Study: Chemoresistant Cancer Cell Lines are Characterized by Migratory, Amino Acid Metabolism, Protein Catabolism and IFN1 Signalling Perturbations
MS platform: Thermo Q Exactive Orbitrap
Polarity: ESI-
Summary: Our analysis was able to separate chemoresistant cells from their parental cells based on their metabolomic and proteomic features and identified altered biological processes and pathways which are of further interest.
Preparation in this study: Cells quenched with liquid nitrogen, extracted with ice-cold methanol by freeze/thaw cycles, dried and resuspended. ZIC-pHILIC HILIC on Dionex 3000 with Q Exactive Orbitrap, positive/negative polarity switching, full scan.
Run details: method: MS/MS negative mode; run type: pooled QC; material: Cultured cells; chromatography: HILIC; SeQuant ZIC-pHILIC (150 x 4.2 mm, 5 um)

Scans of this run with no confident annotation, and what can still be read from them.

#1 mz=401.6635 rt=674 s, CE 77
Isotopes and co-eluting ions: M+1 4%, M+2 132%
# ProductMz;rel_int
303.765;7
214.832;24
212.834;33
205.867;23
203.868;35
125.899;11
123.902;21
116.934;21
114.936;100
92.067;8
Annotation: Likely inorganic or metal-containing ion.

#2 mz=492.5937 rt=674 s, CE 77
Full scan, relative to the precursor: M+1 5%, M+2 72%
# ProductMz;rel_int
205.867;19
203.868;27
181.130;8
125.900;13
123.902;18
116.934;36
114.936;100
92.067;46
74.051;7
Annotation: Likely inorganic or metal-containing ion.

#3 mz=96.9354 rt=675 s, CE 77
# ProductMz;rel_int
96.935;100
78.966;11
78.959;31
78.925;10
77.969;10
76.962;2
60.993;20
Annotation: Likely inorganic or metal-containing ion. The spectrum may be mixed.

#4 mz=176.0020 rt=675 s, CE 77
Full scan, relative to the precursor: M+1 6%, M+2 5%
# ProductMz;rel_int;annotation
115.040;6;
98.025;100;C4H4NO2-
85.066;4;
78.919;20;
71.014;23;C3H3O2-
70.030;4;C3H4NO-
Annotation: C5H6NO4S-; most likely C5H7NO4S as [M-H]-. No structure assigned.

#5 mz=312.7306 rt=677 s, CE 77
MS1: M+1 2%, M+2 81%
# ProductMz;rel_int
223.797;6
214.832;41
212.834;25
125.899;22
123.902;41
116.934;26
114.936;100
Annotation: Likely inorganic or metal-containing ion.

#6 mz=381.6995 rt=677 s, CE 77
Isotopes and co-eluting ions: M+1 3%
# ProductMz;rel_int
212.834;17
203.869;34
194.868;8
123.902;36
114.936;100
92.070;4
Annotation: Likely inorganic or metal-containing ion.

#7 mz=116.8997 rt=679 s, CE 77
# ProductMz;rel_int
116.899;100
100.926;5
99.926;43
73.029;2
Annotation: Likely inorganic or metal-containing ion.

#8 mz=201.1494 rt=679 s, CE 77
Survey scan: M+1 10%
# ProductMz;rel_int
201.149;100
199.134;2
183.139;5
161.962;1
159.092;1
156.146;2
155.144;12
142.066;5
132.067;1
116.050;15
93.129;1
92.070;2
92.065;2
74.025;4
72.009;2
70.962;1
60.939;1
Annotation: Best ion formula, uncertain: C11H21O3-.

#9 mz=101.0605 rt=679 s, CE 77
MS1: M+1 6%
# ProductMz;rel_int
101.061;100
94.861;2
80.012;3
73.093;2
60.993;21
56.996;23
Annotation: Best ion formula, uncertain: C5H9O2-.

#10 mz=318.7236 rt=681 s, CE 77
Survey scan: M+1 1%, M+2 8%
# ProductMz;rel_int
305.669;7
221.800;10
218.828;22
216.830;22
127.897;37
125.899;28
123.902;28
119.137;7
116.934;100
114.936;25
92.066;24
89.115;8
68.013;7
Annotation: Likely inorganic or metal-containing ion.

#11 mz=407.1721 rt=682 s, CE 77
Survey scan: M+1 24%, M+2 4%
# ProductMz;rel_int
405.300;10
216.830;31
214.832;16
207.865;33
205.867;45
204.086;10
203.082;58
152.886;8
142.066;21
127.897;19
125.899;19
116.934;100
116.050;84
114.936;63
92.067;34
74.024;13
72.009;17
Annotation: Possibly a dimer of the ion at 203.082. No confident formula. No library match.

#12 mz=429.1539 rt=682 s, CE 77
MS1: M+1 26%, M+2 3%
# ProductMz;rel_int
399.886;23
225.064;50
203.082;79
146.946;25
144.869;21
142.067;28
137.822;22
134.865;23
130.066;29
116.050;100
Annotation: No confident formula. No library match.

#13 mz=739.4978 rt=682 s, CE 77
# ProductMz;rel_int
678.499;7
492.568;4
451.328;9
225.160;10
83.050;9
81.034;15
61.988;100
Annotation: No confident formula. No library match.

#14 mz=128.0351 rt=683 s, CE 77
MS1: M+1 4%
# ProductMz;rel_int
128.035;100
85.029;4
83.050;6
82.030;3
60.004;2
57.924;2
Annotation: Composition C5H6NO3-; not identified further.

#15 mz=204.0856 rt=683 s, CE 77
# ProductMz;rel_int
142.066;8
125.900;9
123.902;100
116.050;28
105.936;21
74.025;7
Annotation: Composition C11H11N2O2-; not identified further. What was isolated is the M+1 isotope of that ion. The spectrum may be mixed.

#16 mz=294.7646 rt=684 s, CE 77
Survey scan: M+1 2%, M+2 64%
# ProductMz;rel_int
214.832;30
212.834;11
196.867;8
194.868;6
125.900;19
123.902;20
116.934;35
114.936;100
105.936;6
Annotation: Likely inorganic or metal-containing ion.

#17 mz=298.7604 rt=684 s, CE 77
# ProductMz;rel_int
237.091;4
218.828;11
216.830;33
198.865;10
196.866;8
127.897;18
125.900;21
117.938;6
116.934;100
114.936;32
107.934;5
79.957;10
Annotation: Likely inorganic or metal-containing ion.

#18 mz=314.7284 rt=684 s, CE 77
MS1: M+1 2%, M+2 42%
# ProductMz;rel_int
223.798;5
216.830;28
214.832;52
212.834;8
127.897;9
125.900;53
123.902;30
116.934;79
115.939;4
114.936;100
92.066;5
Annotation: Likely inorganic or metal-containing ion.

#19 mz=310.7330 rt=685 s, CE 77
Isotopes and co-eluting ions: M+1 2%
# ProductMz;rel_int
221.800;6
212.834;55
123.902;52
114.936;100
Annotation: Likely inorganic or metal-containing ion.

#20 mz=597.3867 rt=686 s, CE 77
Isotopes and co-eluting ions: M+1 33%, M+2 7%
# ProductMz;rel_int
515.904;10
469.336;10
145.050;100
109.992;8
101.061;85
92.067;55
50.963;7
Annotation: No confident formula. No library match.

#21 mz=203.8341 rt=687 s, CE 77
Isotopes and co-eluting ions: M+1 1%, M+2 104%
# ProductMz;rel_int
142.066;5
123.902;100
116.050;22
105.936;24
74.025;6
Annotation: Likely inorganic or metal-containing ion.

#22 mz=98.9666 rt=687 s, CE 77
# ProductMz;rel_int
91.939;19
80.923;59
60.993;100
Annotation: Likely inorganic or metal-containing ion.
